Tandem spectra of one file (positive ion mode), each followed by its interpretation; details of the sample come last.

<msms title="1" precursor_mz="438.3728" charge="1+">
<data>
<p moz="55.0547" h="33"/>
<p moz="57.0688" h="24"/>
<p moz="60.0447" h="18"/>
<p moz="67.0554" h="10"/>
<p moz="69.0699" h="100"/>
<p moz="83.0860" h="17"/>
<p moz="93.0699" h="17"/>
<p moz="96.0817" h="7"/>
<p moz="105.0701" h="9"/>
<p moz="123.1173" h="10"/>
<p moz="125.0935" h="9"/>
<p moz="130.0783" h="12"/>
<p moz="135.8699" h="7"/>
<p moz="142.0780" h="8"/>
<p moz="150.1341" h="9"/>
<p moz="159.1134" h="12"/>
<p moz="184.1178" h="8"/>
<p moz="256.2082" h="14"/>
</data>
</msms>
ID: Ion formula probably C30H48NO+. Eluted at 771 s.
Peak assignments: 55.0547: C4H7+; 60.0447: C2H6NO+; 69.0699: C5H9+; 83.0860: C6H11+; 93.0699: C7H9+; 96.0817: C6H10N+; 105.0701: C8H9+; 123.1173: C9H15+; 130.0783: C10H10+•

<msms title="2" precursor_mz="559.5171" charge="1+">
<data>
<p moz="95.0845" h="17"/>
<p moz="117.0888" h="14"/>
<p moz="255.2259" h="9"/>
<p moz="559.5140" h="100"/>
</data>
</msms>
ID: Ion formula probably C34H68N2NaO2+. This ion alone may not settle the call. Eluted at 772 s.

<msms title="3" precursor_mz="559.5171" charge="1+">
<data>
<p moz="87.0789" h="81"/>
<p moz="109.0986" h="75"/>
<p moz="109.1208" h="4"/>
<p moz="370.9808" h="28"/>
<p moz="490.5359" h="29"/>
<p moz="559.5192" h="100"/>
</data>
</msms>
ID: The ion is C34H68N2NaO2+. This ion alone may not settle the call. Eluted at 772 s.

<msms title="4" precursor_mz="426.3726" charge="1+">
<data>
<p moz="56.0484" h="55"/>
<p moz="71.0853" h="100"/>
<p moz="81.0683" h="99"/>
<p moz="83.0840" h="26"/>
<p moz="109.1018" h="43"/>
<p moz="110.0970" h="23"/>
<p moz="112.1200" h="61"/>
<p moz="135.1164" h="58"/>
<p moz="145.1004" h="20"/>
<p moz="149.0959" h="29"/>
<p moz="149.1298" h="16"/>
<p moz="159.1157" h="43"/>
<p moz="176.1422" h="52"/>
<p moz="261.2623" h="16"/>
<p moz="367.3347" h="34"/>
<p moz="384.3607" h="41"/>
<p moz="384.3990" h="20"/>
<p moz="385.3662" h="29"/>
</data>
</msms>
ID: Ion formula probably C29H48NO+. A better scan would help confirm this. Eluted at 772 s.

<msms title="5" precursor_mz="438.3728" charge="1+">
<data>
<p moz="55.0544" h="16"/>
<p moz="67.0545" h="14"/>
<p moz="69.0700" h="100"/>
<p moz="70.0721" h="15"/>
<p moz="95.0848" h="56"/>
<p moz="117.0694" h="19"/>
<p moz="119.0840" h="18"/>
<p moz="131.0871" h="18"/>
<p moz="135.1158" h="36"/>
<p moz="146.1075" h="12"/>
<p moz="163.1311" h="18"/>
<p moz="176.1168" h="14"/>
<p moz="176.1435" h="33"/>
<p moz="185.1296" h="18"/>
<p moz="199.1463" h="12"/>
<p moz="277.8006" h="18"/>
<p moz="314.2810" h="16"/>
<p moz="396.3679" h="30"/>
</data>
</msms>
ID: Ion formula probably C30H48NO+. Eluted at 772 s.
Peak assignments: 55.0544: C4H7+; 67.0545: C5H7+; 69.0700: C5H9+; 95.0848: C7H11+; 117.0694: C9H9+; 135.1158: C10H15+; 176.1435: C12H18N+

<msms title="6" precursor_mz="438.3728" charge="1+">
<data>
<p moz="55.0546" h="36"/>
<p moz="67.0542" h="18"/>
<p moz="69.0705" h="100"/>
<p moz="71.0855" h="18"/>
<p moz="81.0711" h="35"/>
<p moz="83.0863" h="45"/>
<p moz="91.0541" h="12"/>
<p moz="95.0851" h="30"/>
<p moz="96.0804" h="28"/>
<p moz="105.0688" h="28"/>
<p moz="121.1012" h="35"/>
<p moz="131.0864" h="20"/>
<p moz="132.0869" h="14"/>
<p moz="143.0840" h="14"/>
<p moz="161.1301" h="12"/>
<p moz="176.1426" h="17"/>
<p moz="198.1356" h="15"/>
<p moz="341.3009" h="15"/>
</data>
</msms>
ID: Ion formula probably C30H48NO+. Eluted at 773 s.
Peak assignments: 55.0546: C4H7+; 67.0542: C5H7+; 69.0705: C5H9+; 71.0855: C5H11+; 83.0863: C6H11+; 91.0541: C7H7+; 95.0851: C7H11+; 96.0804: C6H10N+; 105.0688: C8H9+; 121.1012: C9H13+; 131.0864: C10H11+; 176.1426: C12H18N+

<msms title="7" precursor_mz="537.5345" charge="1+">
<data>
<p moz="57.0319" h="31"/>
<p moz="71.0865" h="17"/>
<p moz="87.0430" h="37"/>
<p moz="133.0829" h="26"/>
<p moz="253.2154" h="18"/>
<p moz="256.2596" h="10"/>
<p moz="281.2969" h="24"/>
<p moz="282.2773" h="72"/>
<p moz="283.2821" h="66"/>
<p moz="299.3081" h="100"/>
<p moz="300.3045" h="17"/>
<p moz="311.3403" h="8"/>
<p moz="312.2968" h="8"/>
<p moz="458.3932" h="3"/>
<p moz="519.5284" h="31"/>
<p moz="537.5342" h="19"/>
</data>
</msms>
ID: Ion formula probably C34H69N2O2+. Eluted at 773 s.

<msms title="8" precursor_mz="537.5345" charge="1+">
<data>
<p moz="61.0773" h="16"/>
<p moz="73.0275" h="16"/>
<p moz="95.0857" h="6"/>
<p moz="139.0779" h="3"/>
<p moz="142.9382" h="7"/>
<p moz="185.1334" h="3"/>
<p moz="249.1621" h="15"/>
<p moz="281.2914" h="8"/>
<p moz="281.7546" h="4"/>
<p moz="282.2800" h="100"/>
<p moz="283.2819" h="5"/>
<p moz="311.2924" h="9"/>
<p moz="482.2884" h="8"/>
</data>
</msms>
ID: Ion formula probably C34H69N2O2+. Eluted at 773 s.
Structure candidates for C34H68N2O2 [M+H]+, most likely first: N-[2-(hexadecanoylamino)ethyl]hexadecanamide, CCCCCCCCCCCCCCCC(=O)NCCNC(=O)CCCCCCCCCCCCCCC: 0.46; none of these: 0.54
Peak assignments: 73.0275: C3H5O2+; 95.0857: C7H11+; 282.2800: C18H36NO+

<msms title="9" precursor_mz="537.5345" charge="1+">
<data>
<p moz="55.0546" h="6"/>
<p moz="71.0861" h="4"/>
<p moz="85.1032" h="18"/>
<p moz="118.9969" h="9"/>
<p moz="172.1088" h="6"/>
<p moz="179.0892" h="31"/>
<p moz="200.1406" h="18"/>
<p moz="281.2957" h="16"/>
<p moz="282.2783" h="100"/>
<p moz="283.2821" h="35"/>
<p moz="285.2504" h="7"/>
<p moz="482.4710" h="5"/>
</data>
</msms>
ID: Tentatively N-[2-(hexadecanoylamino)ethyl]hexadecanamide, CCCCCCCCCCCCCCCC(=O)NCCNC(=O)CCCCCCCCCCCCCCC or a related isomer (C34H68N2O2, [M+H]+). A better scan would help confirm this. Eluted at 773 s.
Structure candidates for C34H68N2O2 [M+H]+, most likely first: N-[2-(hexadecanoylamino)ethyl]hexadecanamide, CCCCCCCCCCCCCCCC(=O)NCCNC(=O)CCCCCCCCCCCCCCC: 0.63; 2-hexyl-N-[2-(2-hexyldecanoylamino)ethyl]decanamide, CCCCCCCCC(CCCCCC)C(=O)NCCNC(=O)C(CCCCCC)CCCCCCCC: 0.04; none of these: 0.33
Peak assignments: 55.0546: C4H7+; 281.2957: C18H37N2+; 282.2783: C18H36NO+

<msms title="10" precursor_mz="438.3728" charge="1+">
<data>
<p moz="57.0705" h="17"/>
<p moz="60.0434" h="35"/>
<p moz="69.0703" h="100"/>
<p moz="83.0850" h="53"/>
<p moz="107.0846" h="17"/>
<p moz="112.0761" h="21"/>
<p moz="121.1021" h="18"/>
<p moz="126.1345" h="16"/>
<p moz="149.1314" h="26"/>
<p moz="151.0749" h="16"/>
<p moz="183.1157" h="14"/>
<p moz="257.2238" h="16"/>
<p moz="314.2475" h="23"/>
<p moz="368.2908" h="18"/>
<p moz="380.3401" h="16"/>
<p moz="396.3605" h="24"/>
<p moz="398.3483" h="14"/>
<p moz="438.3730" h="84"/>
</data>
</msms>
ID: Ion formula probably C30H48NO+. A better scan would help confirm this. Eluted at 774 s.
Peak assignments: 57.0705: C4H9+; 60.0434: C2H6NO+; 69.0703: C5H9+; 83.0850: C6H11+; 107.0846: C8H11+; 112.0761: C6H10NO+; 121.1021: C9H13+; 149.1314: C11H17+; 183.1157: C14H15+; 314.2475: C21H32NO+; 396.3605: C28H46N+ (loss of C2H2O); 438.3730: C30H48NO+ (precursor)

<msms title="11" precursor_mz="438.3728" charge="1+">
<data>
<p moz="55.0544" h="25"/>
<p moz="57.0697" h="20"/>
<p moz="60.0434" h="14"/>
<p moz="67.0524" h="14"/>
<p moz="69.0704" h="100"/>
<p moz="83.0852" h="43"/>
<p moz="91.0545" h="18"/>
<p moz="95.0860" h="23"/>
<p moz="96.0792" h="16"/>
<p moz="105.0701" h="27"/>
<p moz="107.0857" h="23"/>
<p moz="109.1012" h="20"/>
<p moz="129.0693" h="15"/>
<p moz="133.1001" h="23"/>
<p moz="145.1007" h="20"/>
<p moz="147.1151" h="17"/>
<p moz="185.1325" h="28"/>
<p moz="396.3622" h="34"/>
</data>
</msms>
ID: Ion formula probably C30H48NO+. A better scan would help confirm this. Eluted at 774 s.
Peak assignments: 55.0544: C4H7+; 57.0697: C4H9+; 60.0434: C2H6NO+; 69.0704: C5H9+; 83.0852: C6H11+; 91.0545: C7H7+; 95.0860: C7H11+; 105.0701: C8H9+; 107.0857: C8H11+; 109.1012: C8H13+; 129.0693: C10H9+; 145.1007: C11H13+; 185.1325: C14H17+; 396.3622: C28H46N+ (loss of C2H2O)

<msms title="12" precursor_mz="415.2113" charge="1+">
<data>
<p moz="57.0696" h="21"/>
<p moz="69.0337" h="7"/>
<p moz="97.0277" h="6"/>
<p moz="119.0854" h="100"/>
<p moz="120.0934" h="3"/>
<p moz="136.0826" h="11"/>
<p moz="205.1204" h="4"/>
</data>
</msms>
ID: Ion formula probably C24H31O6+. Eluted at 774 s.
Structure candidates for C24H30O6 [M+H]+, most likely first: Austinoneol, C=C1C2(C)CC3=C(C)C4(C=CC(=O)OC4(C)C)CCC3(C)C1(C(=O)OC)C(=O)C2O: 0.23; none of these: 0.77
Peak assignments: 57.0696: C4H9+; 69.0337: C4H5O+; 97.0277: C5H5O2+; 119.0854: C9H11+

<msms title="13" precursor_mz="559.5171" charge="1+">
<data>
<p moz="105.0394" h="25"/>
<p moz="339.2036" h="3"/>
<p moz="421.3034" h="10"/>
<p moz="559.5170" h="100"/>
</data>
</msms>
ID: Ion formula probably C34H68N2NaO2+. This ion alone may not settle the call. Eluted at 774 s.

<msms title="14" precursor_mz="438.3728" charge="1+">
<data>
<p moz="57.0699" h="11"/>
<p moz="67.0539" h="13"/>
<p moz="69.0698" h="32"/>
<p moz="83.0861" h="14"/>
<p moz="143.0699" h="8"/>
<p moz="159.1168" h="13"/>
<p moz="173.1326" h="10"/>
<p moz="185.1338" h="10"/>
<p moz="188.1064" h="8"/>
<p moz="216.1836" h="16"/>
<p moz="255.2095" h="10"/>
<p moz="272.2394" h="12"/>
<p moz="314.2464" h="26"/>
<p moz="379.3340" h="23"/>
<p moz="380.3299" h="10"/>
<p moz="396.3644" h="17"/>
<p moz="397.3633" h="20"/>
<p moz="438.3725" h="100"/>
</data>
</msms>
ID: Ion formula probably C30H48NO+. Eluted at 775 s.
Peak assignments: 57.0699: C4H9+; 67.0539: C5H7+; 69.0698: C5H9+; 83.0861: C6H11+; 159.1168: C12H15+; 173.1326: C13H17+; 188.1064: C12H14NO+; 255.2095: C19H27+; 314.2464: C21H32NO+; 379.3340: C28H43+ (loss of C2H5NO); 380.3299: C27H42N+ (loss of C3H6O); 396.3644: C28H46N+ (loss of C2H2O); 438.3725: C30H48NO+ (precursor)

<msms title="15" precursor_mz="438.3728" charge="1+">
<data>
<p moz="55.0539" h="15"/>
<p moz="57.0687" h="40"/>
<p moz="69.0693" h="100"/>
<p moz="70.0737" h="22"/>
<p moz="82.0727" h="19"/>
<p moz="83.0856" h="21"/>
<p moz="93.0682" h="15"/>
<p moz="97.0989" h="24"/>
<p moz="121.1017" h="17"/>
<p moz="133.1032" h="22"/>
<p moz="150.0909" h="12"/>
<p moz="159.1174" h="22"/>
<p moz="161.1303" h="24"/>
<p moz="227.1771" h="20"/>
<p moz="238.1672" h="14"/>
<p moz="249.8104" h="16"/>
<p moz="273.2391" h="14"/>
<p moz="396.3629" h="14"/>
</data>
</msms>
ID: Ion formula probably C30H48NO+. A better scan would help confirm this. Eluted at 775 s.

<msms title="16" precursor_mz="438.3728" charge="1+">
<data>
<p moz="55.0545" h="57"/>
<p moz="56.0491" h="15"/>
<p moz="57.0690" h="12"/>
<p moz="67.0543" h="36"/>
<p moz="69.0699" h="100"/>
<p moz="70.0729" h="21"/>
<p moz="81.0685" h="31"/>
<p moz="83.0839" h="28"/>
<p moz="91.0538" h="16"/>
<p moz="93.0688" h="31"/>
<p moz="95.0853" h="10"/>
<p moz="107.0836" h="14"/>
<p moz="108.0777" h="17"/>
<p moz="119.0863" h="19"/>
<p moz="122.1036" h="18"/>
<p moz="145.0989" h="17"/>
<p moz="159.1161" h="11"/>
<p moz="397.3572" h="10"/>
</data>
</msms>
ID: Ion formula probably C30H48NO+. A better scan would help confirm this. Eluted at 775 s.
Peak assignments: 55.0545: C4H7+; 56.0491: C3H6N+; 57.0690: C4H9+; 67.0543: C5H7+; 69.0699: C5H9+; 91.0538: C7H7+; 95.0853: C7H11+; 119.0863: C9H11+; 159.1161: C12H15+

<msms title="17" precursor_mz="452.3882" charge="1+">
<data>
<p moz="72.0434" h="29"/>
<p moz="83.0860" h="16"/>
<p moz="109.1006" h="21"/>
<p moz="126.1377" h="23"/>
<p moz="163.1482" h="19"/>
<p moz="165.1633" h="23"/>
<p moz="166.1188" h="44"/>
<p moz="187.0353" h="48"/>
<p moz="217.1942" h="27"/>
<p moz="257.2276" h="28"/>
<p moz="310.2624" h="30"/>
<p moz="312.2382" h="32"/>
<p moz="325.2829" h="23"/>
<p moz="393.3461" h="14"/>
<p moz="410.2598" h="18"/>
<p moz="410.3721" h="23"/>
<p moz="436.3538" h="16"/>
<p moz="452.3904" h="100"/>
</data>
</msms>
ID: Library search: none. No formula scored well. Small ions: 165.1633 C12H21+, 163.1482 C12H19+, 109.1006 C8H13+, 83.0860 C6H11+. Eluted at 775 s.

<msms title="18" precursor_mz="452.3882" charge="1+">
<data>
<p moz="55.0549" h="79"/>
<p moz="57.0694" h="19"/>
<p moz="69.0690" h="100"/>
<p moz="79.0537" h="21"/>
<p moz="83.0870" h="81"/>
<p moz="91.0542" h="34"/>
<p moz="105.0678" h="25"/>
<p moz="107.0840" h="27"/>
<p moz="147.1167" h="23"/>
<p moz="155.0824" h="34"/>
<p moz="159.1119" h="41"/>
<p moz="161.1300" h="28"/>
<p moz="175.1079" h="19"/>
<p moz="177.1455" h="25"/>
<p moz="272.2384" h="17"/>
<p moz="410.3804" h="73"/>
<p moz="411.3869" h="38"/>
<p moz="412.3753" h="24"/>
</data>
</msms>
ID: Ion formula probably C31H50NO+. Eluted at 775 s.

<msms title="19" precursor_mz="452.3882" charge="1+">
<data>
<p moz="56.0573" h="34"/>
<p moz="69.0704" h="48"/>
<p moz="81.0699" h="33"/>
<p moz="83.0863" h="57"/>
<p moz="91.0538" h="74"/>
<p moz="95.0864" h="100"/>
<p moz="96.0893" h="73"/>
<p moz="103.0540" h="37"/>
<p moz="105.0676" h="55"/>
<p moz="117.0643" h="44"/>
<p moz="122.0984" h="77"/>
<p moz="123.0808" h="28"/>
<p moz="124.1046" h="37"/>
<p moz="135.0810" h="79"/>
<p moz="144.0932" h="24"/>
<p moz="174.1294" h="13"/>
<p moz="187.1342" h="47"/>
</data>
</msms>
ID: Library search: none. No formula scored well. Small ions: 135.0810 C9H11O+, 123.0808 C8H11O+, 103.0540 C8H7+, 91.0538 C7H7+, 83.0863 C6H11+, 81.0699 C6H9+, 69.0704 C5H9+. Eluted at 776 s.

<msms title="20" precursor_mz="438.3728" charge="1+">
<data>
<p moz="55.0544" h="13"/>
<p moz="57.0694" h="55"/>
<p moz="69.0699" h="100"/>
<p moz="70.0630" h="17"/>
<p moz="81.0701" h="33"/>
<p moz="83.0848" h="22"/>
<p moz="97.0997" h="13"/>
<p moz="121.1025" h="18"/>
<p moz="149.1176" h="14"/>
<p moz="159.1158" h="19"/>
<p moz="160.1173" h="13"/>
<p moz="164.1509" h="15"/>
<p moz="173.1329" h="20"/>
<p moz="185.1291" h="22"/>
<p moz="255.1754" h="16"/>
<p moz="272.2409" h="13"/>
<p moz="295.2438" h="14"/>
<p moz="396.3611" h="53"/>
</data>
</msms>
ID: Ion formula probably C30H48NO+. A better scan would help confirm this. Eluted at 776 s.
Peak assignments: 55.0544: C4H7+; 57.0694: C4H9+; 69.0699: C5H9+; 81.0701: C6H9+; 83.0848: C6H11+; 159.1158: C12H15+; 173.1329: C13H17+; 255.1754: C18H23O+; 396.3611: C28H46N+ (loss of C2H2O)

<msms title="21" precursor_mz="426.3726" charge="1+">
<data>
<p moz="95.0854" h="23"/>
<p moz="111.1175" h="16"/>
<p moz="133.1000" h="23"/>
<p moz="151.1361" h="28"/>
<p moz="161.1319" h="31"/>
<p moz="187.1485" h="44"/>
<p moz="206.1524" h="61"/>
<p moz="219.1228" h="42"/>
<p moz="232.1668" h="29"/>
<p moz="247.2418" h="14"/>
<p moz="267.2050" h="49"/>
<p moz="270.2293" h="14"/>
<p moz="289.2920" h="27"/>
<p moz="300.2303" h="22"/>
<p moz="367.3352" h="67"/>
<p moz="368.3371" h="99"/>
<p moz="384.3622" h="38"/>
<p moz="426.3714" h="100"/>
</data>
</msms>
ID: Ion formula probably C29H48NO+. A better scan would help confirm this. Eluted at 776 s.

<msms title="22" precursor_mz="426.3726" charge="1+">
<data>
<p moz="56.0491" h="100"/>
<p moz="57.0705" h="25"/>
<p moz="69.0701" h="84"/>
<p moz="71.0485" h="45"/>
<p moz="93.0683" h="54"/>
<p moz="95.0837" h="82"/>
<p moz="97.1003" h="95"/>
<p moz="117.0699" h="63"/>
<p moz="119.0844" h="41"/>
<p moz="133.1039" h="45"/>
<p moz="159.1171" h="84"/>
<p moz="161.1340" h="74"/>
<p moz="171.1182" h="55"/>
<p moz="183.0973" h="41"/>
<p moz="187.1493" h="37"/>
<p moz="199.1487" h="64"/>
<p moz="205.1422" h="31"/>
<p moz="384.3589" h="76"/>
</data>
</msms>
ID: Ion formula probably C29H48NO+. Eluted at 776 s.

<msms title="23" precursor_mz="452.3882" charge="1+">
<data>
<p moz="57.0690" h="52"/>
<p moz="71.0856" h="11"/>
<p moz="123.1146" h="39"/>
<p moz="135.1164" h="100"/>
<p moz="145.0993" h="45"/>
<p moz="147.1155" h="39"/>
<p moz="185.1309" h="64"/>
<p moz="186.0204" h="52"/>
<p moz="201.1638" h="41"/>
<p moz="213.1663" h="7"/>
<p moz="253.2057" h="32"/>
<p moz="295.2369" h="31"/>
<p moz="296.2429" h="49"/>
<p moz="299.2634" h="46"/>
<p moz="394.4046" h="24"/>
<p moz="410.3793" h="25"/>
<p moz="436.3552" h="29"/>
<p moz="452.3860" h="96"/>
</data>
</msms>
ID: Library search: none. No formula scored well. Small ions: 135.1164 C10H15+, 71.0856 C5H11+, 57.0690 C4H9+. Eluted at 776 s.

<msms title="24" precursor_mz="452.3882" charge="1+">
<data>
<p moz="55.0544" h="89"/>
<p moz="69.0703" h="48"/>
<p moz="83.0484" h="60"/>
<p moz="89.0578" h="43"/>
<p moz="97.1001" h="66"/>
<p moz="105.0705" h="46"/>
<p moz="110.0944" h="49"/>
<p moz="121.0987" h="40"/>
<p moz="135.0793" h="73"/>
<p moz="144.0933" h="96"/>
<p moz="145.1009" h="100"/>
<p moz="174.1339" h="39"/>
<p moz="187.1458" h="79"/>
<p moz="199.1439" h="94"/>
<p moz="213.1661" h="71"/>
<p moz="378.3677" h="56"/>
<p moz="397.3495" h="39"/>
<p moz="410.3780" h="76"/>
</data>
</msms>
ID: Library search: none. No formula scored well. Mass differences fit C2H2O to 410.3780. Small ions: 174.1339 C6H16N5O+, 145.1009 C11H13+, 105.0705 C8H9+, 69.0703 C5H9+, 55.0544 C4H7+. Eluted at 777 s.

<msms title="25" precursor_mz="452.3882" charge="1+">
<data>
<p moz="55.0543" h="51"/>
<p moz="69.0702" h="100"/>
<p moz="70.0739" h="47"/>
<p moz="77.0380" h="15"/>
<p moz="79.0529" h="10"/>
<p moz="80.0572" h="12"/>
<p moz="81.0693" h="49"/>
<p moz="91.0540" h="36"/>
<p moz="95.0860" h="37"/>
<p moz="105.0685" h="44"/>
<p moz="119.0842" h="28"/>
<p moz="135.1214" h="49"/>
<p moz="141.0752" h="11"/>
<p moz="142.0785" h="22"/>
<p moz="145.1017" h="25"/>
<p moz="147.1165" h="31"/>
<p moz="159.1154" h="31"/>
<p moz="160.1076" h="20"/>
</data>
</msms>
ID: Ion formula probably C31H50NO+. Eluted at 777 s.
Peak assignments: 55.0543: C4H7+; 69.0702: C5H9+; 77.0380: C6H5+; 81.0693: C6H9+; 91.0540: C7H7+; 95.0860: C7H11+; 142.0785: C11H10+•; 145.1017: C11H13+; 147.1165: C11H15+

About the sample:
Organism: Tunicata
Acquired on: 6545 Q-TOF LC/MS
Preparation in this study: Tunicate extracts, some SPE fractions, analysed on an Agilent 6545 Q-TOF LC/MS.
Material: tunicate
Method: Agilent 6545 Q-TOF LC/MS
Data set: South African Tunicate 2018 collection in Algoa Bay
